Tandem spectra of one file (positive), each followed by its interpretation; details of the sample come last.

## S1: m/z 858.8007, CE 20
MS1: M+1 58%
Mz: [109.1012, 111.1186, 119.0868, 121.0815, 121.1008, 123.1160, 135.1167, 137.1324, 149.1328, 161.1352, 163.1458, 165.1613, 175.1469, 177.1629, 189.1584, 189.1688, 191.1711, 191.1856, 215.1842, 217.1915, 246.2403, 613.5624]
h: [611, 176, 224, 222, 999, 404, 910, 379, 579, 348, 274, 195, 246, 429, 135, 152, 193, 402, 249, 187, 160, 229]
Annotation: Tentative composition C59H104NO2+. A better scan would help confirm this. tR 582 s.
Peak assignments: m/z 109.1012 C8H13+; m/z 123.1160 C9H15+; m/z 137.1324 C10H17+; m/z 149.1328 C11H17+; m/z 175.1469 C13H19+; m/z 177.1629 C13H21+; m/z 613.5624 C44H71N+•

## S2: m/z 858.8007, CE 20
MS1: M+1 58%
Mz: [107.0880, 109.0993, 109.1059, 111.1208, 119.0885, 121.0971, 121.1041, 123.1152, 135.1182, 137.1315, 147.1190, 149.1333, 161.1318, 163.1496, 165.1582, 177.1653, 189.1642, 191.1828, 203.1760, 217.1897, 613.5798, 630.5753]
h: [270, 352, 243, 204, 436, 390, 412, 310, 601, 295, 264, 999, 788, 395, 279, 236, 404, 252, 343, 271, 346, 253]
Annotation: Tentative composition C59H104NO2+. A better scan would help confirm this. Much of the strong signal is not assigned to this ion. tR 582 s.

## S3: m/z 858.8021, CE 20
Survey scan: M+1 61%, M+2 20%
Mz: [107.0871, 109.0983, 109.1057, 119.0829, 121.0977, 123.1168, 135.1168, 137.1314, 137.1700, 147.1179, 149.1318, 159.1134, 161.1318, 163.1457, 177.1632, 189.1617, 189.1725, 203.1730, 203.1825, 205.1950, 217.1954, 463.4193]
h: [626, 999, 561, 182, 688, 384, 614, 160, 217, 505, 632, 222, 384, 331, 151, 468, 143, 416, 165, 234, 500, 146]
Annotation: Tentative composition C59H104NO2+. A better scan would help confirm this. Much of the strong signal is not assigned to this ion. tR 583 s.

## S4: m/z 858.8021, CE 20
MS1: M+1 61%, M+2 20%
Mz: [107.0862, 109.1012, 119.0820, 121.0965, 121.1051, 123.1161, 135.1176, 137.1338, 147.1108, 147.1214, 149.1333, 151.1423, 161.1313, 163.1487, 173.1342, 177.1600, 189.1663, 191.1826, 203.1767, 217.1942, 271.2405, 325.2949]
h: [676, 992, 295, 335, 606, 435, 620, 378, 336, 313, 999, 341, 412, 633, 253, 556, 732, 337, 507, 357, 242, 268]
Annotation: Tentative composition C59H104NO2+. A better scan would help confirm this. Much of the strong signal is not assigned to this ion. tR 583 s.

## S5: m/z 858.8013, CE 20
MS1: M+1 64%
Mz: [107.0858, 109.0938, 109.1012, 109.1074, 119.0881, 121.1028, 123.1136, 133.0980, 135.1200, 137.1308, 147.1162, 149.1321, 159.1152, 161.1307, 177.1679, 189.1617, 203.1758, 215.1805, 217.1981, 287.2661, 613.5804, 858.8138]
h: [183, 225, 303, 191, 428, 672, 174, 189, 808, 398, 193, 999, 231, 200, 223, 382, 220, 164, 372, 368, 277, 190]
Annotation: Tentative composition C59H104NO2+. A better scan would help confirm this. Much of the strong signal is not assigned to this ion. tR 583 s.

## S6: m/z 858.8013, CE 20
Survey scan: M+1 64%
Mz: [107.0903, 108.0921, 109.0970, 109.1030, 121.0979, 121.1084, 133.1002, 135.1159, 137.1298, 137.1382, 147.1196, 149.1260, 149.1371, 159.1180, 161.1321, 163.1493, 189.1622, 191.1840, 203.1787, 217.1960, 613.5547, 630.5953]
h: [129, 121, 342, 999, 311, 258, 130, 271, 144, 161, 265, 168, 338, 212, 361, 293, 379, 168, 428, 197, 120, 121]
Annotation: Tentative composition C59H104NO2+. A better scan would help confirm this. Much of the strong signal is not assigned to this ion. tR 583 s.

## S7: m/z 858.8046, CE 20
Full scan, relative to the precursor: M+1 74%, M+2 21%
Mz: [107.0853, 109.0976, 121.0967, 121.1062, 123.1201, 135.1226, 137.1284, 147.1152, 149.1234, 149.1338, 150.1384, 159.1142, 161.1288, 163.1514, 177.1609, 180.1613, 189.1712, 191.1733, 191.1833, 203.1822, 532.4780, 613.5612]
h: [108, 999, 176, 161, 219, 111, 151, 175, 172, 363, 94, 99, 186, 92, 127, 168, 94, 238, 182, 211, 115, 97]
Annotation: Tentative composition C59H104NO2+. A better scan would help confirm this. Much of the strong signal is not assigned to this ion. tR 584 s.

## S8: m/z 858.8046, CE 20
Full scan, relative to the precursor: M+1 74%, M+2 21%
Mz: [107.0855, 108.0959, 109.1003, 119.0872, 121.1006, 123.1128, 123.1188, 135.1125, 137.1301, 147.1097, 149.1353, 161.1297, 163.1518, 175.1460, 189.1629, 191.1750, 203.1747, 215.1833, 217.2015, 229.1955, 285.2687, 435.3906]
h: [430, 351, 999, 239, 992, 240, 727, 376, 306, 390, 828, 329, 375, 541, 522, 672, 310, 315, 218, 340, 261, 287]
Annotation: Tentative composition C59H104NO2+. A better scan would help confirm this. Much of the strong signal is not assigned to this ion. tR 584 s.

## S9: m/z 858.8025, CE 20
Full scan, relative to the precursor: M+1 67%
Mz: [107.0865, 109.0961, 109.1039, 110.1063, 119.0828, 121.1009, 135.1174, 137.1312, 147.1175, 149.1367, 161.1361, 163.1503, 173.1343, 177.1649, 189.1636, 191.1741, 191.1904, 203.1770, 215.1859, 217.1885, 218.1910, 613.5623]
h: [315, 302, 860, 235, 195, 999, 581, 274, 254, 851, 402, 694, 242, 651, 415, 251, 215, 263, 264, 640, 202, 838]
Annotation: Tentative composition C59H104NO2+. A better scan would help confirm this. Much of the strong signal is not assigned to this ion. tR 584 s.

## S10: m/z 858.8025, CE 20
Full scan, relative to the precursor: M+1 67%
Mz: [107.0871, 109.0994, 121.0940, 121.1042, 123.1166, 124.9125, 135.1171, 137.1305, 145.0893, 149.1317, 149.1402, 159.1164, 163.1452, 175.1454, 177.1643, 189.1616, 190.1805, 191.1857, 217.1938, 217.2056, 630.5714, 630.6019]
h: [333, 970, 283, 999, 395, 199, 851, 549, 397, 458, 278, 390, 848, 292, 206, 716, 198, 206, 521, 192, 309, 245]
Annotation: Tentative composition C59H104NO2+. A better scan would help confirm this. Much of the strong signal is not assigned to this ion. tR 584 s.

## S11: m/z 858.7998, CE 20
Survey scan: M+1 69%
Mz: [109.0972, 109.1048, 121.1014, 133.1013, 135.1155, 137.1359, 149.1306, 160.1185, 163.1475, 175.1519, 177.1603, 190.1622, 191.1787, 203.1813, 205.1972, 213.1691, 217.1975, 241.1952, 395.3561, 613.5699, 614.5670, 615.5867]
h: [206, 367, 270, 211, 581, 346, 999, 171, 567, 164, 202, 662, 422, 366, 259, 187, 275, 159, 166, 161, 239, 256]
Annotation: Tentative composition C59H104NO2+. A better scan would help confirm this. Much of the strong signal is not assigned to this ion. tR 585 s.

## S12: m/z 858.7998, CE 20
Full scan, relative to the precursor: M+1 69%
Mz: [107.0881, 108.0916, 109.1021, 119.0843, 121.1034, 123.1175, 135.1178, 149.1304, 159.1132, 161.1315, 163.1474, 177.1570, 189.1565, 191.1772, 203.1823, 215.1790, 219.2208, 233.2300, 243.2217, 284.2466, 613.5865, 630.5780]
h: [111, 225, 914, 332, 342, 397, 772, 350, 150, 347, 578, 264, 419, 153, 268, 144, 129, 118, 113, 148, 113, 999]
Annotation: A weak lead: CE 32:4, C59H100O2, [M+NH4]+. A better scan would help confirm this. tR 585 s.
Peak assignments: m/z 109.1021 C8H13+; m/z 123.1175 C9H15+; m/z 161.1315 C12H17+; m/z 163.1474 C12H19+; m/z 215.1790 C16H23+; m/z 630.5780 C45H74O+•

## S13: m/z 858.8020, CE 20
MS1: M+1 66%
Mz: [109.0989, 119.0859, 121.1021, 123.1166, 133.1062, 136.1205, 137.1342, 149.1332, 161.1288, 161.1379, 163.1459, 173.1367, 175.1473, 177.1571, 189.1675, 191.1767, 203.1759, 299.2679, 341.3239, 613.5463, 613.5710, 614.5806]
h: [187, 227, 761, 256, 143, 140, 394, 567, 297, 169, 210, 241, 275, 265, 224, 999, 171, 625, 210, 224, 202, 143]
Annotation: Tentative composition C59H104NO2+. A better scan would help confirm this. Much of the strong signal is not assigned to this ion. tR 585 s.

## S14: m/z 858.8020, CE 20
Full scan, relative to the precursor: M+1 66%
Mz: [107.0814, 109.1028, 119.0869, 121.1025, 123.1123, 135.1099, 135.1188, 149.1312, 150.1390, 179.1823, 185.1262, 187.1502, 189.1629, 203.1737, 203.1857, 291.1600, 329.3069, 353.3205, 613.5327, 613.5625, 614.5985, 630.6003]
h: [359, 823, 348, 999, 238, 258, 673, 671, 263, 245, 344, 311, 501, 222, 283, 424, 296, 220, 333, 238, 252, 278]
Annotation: Tentative composition C59H104NO2+. A better scan would help confirm this. tR 586 s.

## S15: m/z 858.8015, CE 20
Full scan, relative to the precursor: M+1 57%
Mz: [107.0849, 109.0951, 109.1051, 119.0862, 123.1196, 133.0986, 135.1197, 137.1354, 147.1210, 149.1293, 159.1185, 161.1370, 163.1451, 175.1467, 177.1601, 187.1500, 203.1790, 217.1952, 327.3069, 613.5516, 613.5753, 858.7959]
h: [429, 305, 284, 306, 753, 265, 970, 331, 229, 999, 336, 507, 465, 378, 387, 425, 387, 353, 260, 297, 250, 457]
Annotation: Tentative composition C59H104NO2+. A better scan would help confirm this. Much of the strong signal is not assigned to this ion. tR 590 s.

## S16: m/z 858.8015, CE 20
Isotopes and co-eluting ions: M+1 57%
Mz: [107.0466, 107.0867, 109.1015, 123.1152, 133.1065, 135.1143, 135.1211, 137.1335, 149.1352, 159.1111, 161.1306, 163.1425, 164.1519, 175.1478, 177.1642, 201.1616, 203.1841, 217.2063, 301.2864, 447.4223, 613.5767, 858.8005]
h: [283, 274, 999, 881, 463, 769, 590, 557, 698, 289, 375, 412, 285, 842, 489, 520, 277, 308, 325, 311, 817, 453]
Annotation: Tentative composition C59H104NO2+. A better scan would help confirm this. Much of the strong signal is not assigned to this ion. tR 590 s.

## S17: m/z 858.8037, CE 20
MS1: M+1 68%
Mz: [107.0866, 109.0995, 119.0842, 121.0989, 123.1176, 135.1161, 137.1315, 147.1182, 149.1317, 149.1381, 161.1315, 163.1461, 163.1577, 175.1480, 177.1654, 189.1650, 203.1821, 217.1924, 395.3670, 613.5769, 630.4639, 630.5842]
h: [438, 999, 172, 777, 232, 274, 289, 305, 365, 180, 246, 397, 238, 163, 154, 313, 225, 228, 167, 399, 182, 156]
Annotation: Tentative composition C59H104NO2+. A better scan would help confirm this. tR 590 s.

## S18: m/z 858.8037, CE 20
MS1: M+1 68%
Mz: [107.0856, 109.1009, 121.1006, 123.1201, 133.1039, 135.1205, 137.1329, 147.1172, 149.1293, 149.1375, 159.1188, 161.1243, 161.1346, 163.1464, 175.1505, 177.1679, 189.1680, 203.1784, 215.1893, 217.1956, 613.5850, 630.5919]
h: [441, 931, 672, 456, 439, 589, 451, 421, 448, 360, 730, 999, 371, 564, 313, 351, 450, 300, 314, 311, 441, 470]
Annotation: Tentative composition C59H104NO2+. A better scan would help confirm this. Much of the strong signal is not assigned to this ion. tR 591 s.

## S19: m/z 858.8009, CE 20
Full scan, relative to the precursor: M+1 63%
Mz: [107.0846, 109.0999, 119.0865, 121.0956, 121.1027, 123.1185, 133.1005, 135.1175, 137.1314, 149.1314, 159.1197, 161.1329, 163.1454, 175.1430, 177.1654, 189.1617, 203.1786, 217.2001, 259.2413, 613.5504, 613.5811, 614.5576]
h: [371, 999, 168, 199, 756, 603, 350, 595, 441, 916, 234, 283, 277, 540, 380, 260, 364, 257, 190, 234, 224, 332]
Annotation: Tentative composition C59H104NO2+. A better scan would help confirm this. tR 591 s.

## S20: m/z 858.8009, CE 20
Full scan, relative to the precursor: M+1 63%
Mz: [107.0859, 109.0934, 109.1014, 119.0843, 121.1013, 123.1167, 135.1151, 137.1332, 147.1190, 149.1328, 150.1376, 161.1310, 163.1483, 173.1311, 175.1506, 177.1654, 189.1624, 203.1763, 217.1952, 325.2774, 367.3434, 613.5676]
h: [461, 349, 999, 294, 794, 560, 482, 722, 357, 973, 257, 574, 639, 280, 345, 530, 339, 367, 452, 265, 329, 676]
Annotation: Tentative composition C59H104NO2+. A better scan would help confirm this. tR 591 s.
Peak assignments: m/z 107.0859 C8H11+; m/z 109.1014 C8H13+; m/z 119.0843 C9H11+; m/z 123.1167 C9H15+; m/z 137.1332 C10H17+; m/z 149.1328 C11H17+; m/z 163.1483 C12H19+; m/z 189.1624 C14H21+; m/z 217.1952 C16H25+; m/z 325.2774 C23H35N+•; m/z 613.5676 C45H73+

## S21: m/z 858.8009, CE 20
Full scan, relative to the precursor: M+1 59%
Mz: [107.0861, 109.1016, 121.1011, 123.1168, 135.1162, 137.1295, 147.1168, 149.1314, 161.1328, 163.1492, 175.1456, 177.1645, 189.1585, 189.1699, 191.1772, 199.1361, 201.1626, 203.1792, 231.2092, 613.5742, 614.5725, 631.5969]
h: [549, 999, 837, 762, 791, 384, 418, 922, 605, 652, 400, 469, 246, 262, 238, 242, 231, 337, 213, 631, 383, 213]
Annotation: Tentative composition C59H104NO2+. A better scan would help confirm this. tR 592 s.
Peak assignments: m/z 107.0861 C8H11+; m/z 109.1016 C8H13+; m/z 123.1168 C9H15+; m/z 147.1168 C11H15+; m/z 149.1314 C11H17+; m/z 161.1328 C12H17+; m/z 163.1492 C12H19+; m/z 177.1645 C13H21+; m/z 199.1361 C14H17N+•; m/z 201.1626 C15H21+; m/z 203.1792 C15H23+; m/z 231.2092 C17H27+; m/z 613.5742 C45H73+

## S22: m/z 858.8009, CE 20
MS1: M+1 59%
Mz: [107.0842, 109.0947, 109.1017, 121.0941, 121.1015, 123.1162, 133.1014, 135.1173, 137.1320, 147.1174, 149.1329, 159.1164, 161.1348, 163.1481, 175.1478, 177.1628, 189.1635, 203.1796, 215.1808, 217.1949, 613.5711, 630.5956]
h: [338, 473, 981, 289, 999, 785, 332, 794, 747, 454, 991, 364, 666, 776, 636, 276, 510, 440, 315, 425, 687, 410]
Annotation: Tentative composition C59H104NO2+. A better scan would help confirm this. tR 592 s.
Peak assignments: m/z 109.1017 C8H13+; m/z 123.1162 C9H15+; m/z 133.1014 C10H13+; m/z 137.1320 C10H17+; m/z 147.1174 C11H15+; m/z 149.1329 C11H17+; m/z 159.1164 C12H15+; m/z 163.1481 C12H19+; m/z 175.1478 C13H19+; m/z 177.1628 C13H21+; m/z 189.1635 C14H21+; m/z 203.1796 C15H23+; m/z 215.1808 C16H23+; m/z 217.1949 C16H25+; m/z 613.5711 C45H73+; m/z 630.5956 C45H76N+

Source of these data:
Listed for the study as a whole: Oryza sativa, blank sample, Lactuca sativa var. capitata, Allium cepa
Instrument: Waters Xevo G2 Q-Tof
Sample: organism: Allium fistulosum; cultivar: Kujou futonegi; growth med: soil (promix and vermiculite)
Dataset: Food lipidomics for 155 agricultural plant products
